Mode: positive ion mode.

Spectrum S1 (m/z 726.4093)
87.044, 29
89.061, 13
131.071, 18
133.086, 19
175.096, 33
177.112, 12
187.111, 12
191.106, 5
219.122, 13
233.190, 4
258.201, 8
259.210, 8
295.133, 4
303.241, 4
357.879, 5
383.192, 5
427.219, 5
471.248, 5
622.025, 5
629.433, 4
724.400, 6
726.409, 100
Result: Small ions: 89.061 C4H9O2+, 87.044 C4H7O2+. Often a marker: 89.061 (polyethylene glycol unit); isomers are possible. Ranked ion formulas (unconfirmed): C34H64NO13S+ (score 0.17, explains 93%). RT 5.0 min.

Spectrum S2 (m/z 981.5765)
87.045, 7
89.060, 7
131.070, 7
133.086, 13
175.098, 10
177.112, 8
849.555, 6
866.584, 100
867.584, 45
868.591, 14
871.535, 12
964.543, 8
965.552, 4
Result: Small ions: 89.060 C4H9O2+, 87.045 C4H7O2+. RT 5.2 min.

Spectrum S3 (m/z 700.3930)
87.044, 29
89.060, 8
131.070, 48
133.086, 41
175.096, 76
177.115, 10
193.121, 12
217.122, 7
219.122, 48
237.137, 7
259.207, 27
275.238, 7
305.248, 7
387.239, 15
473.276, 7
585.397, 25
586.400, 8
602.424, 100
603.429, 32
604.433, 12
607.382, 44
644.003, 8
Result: Small ions: 89.060 C4H9O2+, 87.044 C4H7O2+. RT 5.1 min.

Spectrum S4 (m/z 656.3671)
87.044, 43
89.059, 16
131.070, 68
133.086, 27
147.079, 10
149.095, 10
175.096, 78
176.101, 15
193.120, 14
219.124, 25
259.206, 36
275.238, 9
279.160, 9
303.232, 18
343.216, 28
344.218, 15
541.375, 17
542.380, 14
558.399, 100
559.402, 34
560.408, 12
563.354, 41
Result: Small ions: 89.059 C4H9O2+, 87.044 C4H7O2+. Often a marker: 89.059 (polyethylene glycol unit); isomers are possible. RT 5.1 min.

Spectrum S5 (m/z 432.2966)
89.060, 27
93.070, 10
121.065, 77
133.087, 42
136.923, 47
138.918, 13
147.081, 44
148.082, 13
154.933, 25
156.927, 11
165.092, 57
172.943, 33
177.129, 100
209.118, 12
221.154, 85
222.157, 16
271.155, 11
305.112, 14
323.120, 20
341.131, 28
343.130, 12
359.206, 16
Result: Ion C22H42NO7+, likely [M+NH4]+ of C22H38O7; structure open. A better scan would help confirm this. RT 5.6 min.
Assigned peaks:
89.060 C4H9O2+
93.070 C7H9+
121.065 C8H9O+
177.129 C12H17O+
209.118 C12H17O3+
271.155 C14H23O5+
359.206 C18H31O7+
Structure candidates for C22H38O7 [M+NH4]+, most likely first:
CC(C)(C)c1ccc(OCCOCCOCCOCCOCCOCCO)cc1 (in silico), p=11%
not listed, p=89%

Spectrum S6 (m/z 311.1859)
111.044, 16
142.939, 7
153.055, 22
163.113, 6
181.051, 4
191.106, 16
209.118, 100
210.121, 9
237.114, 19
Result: Ion C17H27O5+, likely [M+H]+ of C17H26O5; structure open. RT 5.5 min.
Assigned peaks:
111.044 C6H7O2+
153.055 C8H9O3+
163.113 C11H15O+
181.051 C9H9O4+
191.106 C12H15O2+
209.118 C12H17O3+
237.114 C13H17O4+

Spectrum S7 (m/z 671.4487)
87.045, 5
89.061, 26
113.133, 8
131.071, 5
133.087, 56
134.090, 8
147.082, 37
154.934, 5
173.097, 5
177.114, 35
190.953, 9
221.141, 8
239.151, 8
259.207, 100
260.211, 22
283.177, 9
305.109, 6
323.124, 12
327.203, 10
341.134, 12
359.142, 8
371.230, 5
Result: Small ions: 113.133 C8H17+, 89.061 C4H9O2+. Often a marker: 89.061 (polyethylene glycol unit); isomers are possible. RT 5.7 min.

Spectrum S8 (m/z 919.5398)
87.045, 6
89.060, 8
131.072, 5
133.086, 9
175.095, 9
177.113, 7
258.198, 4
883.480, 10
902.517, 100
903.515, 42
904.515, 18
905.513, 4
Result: Losses from the precursor: NH3 to 902.517. Small ions: 89.060 C4H9O2+, 87.045 C4H7O2+. RT 5.1 min.

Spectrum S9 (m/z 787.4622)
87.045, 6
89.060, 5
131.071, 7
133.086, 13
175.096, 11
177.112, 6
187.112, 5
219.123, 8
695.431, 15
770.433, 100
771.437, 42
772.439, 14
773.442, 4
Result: Losses from the precursor: NH3 to 770.433. Small ions: 89.060 C4H9O2+, 87.045 C4H7O2+. RT 5.0 min.

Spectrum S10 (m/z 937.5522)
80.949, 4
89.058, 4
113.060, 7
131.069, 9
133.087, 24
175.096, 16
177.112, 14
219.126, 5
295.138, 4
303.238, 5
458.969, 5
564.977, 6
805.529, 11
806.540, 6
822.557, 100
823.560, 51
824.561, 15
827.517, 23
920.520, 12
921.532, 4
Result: Best ion formula, uncertain: C50H81O16+. RT 5.2 min.
Assigned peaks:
113.060 C6H9O2+
295.138 C12H23O8+
823.560 C46H79O12+
827.517 C44H75O14+

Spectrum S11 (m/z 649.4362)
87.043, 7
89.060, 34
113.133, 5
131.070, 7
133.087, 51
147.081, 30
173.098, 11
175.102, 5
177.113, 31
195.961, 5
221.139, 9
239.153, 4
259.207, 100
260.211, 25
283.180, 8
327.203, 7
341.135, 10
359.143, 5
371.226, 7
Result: Small ions: 113.133 C8H17+, 89.060 C4H9O2+. Often a marker: 89.060 (polyethylene glycol unit); isomers are possible. RT 5.7 min.

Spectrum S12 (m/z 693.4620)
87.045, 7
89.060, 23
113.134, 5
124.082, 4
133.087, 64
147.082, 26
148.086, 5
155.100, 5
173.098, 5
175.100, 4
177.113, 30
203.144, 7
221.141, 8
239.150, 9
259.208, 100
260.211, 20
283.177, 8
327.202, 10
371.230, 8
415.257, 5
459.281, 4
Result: Small ions: 89.060 C4H9O2+, 87.045 C4H7O2+. Often a marker: 89.060 (polyethylene glycol unit); isomers are possible. RT 5.7 min.

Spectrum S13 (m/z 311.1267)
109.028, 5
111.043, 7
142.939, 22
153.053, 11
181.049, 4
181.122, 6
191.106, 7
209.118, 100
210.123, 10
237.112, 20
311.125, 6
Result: Best ion formula, uncertain: C19H19O4+. This spectrum alone may not be enough to confirm it. RT 5.4 min.

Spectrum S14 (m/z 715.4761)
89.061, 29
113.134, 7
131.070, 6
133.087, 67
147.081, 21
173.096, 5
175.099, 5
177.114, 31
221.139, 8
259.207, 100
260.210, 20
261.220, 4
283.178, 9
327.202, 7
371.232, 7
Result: Best ion formula, uncertain: C37H67N2O11+. This ion alone may not settle the call. RT 5.8 min.
Assigned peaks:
113.134 C8H17+
173.096 C12H13O+
259.207 C18H27O+
261.220 C13H29N2O3+
327.202 C14H31O8+
371.232 C22H31N2O3+

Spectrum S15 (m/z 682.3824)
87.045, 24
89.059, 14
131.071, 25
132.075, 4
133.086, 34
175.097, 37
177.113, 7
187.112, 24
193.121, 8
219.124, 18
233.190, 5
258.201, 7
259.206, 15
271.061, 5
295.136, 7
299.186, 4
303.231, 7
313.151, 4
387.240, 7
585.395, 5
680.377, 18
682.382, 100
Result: Small ions: 89.059 C4H9O2+, 87.045 C4H7O2+. Often a marker: 89.059 (polyethylene glycol unit); isomers are possible. Ranked ion formulas (unconfirmed): C32H60NO12S+ (score 0.13, explains 94%). RT 5.0 min.

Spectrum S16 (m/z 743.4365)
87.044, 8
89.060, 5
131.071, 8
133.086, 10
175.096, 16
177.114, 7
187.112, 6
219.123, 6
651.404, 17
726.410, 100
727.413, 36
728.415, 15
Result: Losses from the precursor: NH3 to 726.410. Small ions: 89.060 C4H9O2+, 87.044 C4H7O2+. Ranked ion formulas (unconfirmed): C43H59N4O7+ (score 0.15, explains 91%). RT 5.0 min.

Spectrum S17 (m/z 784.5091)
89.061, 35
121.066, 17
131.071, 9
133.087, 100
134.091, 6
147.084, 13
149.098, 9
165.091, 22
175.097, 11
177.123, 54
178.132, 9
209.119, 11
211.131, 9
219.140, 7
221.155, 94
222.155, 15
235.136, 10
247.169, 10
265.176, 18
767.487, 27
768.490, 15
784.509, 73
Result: Losses from the precursor: NH3 to 767.487. Small ions: 149.098 C10H13O+, 89.061 C4H9O2+. Often a marker: 89.061 (polyethylene glycol unit); isomers are possible. RT 5.7 min.

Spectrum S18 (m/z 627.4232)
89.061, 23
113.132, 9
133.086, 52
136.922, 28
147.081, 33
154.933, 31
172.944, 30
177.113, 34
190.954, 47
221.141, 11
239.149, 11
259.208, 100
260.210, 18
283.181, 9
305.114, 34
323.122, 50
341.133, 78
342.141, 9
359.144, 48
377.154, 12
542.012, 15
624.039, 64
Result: Small ions: 113.132 C8H17+, 89.061 C4H9O2+. Often a marker: 89.061 (polyethylene glycol unit); isomers are possible. RT 5.7 min.

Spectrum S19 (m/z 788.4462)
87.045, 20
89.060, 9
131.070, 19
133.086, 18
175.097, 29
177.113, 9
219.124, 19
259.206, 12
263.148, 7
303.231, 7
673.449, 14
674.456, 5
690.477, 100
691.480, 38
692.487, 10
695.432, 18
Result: Small ions: 89.060 C4H9O2+, 87.045 C4H7O2+. RT 5.1 min.

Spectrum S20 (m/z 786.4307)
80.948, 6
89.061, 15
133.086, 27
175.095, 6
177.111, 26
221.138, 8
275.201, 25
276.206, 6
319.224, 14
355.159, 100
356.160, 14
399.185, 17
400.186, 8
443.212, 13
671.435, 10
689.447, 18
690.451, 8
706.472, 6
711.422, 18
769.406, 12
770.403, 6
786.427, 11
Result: Losses from the precursor: NH3 to 769.406. Small ions: 89.061 C4H9O2+. Often a marker: 89.061 (polyethylene glycol unit); isomers are possible. RT 5.0 min.

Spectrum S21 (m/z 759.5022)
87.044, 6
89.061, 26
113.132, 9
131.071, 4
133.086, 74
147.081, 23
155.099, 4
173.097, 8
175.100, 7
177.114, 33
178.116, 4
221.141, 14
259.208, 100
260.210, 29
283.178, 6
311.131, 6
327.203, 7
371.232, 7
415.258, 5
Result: Small ions: 113.132 C8H17+, 89.061 C4H9O2+, 87.044 C4H7O2+. Often a marker: 89.061 (polyethylene glycol unit); isomers are possible. RT 5.8 min.

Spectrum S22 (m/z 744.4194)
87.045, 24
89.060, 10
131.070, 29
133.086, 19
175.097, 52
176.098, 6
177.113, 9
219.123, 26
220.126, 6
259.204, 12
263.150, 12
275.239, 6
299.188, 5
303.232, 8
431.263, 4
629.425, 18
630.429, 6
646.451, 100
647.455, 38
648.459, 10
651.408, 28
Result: Small ions: 89.060 C4H9O2+, 87.045 C4H7O2+. RT 5.1 min.

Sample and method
Mass spectrometer: maXis
Sample: method: C18 RP-UHPLC, Bruker maXis Impact; run type: blank
Study: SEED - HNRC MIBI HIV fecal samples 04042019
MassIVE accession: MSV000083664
